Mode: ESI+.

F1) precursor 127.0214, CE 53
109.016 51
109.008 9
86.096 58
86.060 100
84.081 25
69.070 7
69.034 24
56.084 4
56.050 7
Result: Fragments with one fitting formula: 69.034 C4H5O+. The spectrum may be mixed. tR 659 s.

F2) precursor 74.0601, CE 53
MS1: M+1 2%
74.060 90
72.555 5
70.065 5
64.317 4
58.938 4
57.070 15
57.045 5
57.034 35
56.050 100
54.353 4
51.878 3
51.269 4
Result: C3H8NO+; most likely C3H7NO as [M+H]+. No structure assigned. tR 669 s.
Possible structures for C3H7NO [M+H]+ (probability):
- Aminoacetone, CC(=O)CN, p=25%
- Propanamide, CCC(N)=O, p=4%
- 3-Aminopropanal, NCCC=O, p=3%
- not listed, p=68%
Fragment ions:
- 74.060 = C3H8NO+ (precursor)
- 57.034 = C3H5O+
- 56.050 = C3H6N+

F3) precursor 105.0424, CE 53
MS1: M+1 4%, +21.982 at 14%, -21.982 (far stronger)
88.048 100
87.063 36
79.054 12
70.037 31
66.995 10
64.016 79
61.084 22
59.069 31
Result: Ion formula probably C4H6N2Na+. This ion alone may not settle the call. Some main peaks are unassigned, so the spectrum may be mixed. tR 666 s.

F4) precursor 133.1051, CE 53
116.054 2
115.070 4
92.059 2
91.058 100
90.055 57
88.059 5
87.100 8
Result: Ion formula C6H14NO2+; adduct and structure open. What was isolated is the M+1 isotope of that ion. The spectrum may be mixed. tR 672 s.

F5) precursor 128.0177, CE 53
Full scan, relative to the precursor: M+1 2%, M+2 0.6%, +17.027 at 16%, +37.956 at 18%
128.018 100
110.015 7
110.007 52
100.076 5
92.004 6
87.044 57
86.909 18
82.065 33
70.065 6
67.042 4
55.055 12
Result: Precursor loses H2O to 110.007. tR 656 s.

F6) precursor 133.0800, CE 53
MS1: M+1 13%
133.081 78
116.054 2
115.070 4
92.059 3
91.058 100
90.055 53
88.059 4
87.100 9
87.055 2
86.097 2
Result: Ion formula C4H10N3O2+; adduct and structure open. What was isolated is the M+1 isotope of that ion. tR 672 s.

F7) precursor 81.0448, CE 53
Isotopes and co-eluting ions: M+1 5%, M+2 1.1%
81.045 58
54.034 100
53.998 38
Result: C4H5N2+; most likely C4H4N2 as [M+H]+. No structure assigned. tR 662 s.
Possible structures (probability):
- Pyrimidine, c1cncnc1 as [M+H]+, p=34%
- 1H-imidazol-5-ylmethanol, OCc1cnc[nH]1 as [M+H-H2O]+, p=7%
- Pyrazine, c1cnccn1 as [M+H]+, p=3%
- not listed, p=56%
Fragment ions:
- 81.045 = C4H5N2+ (precursor)
- 54.034 = C3H4N+

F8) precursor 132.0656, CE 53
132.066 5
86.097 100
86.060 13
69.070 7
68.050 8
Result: Ion formula C5H10NO3+; adduct and structure open. Some main peaks are unassigned, so the spectrum may be mixed. The spectrum may be mixed. tR 662 s.

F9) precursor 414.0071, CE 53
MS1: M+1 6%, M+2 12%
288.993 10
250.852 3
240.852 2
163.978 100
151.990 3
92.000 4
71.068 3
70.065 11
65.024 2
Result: Fragments with one fitting formula: 70.065 C4H8N+. Formula candidates: C14H14N3O6P2S+ (score 0.09, explains 76%). tR 660 s.

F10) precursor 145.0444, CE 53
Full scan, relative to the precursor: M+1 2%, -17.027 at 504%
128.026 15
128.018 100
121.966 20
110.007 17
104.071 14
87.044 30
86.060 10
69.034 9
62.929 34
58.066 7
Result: Precursor loses NH3 to 128.018, H2O + NH3 to 110.007. Fragments with one fitting formula: 86.060 C4H8NO+, 69.034 C4H5O+, 58.066 C3H8N+. tR 659 s.

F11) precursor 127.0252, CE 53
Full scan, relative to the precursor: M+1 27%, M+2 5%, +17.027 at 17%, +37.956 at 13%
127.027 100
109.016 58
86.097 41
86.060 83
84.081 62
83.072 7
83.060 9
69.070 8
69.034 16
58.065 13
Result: Ion formula C2H8NO3S+; adduct and structure open. What was isolated is the M+1 isotope of that ion. tR 656 s.

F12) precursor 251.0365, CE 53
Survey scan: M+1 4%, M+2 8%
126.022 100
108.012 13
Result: Ion formula C4H15N2O6S2+; adduct and structure open. tR 656 s.
Fragment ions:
- 126.022 = C2H8NO3S+
- 108.012 = C2H6NO2S+

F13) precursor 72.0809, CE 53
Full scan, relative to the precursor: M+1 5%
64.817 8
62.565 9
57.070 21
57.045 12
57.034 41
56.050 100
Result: C4H10N+; most likely C4H9N as [M+H]+. No structure assigned. tR 653 s.
Fragment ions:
- 56.050 = C3H6N+

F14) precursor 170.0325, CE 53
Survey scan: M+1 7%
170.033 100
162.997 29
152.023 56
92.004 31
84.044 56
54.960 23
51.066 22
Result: [M+K]+ of C4H9N3O2; best candidate, uncertain: Creatine, CN(CC(=O)O)C(=N)N. Likely class: Carboxylic acids and derivatives. This ion alone may not settle the call. tR 675 s.
Fragment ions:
- 170.033 = C4H9KN3O2+ (precursor)
- 152.023 = C4H7KN3O+
- 84.044 = C4H6NO+

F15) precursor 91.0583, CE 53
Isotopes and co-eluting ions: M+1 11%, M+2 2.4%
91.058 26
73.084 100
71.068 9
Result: Ion formula C3H8NO2+; adduct and structure open. What was isolated is the M+1 isotope of that ion. tR 666 s.

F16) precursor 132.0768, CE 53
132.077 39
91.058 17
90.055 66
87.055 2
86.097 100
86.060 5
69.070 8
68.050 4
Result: [M+H]+ of C4H9N3O2, probably Creatine, CN(CC(=O)O)C(=N)N. Some main peaks are unassigned, so the spectrum may be mixed. The spectrum may be mixed. tR 669 s.

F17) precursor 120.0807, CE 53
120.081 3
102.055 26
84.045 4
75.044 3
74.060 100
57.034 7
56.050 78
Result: Ion formula C8H10N+; adduct and structure open. Possibly formed in the source. Some main peaks are unassigned, so the spectrum may be mixed. The spectrum may be mixed. tR 669 s.

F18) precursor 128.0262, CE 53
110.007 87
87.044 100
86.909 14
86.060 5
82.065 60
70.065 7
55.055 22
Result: No confident match or formula. The spectrum may be mixed. tR 659 s.

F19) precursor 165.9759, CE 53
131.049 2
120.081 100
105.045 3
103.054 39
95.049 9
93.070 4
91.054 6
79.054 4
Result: No annotation. The spectrum may be mixed. tR 659 s.

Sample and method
Organism or sample type: Mus musculus
Acquired on: Thermo Q Exactive Orbitrap
Dose: 3 µg per mouse
Time: 4 h after injection
Treatment: intracerebroventricular leptin
Material: duodenum intestinal content
Sample metadata: sample source: Intestinal content; chromatography: HILIC; Merck SeQuant ZIC-HILIC (150 x 2.1 mm, 5 µm)
Dataset: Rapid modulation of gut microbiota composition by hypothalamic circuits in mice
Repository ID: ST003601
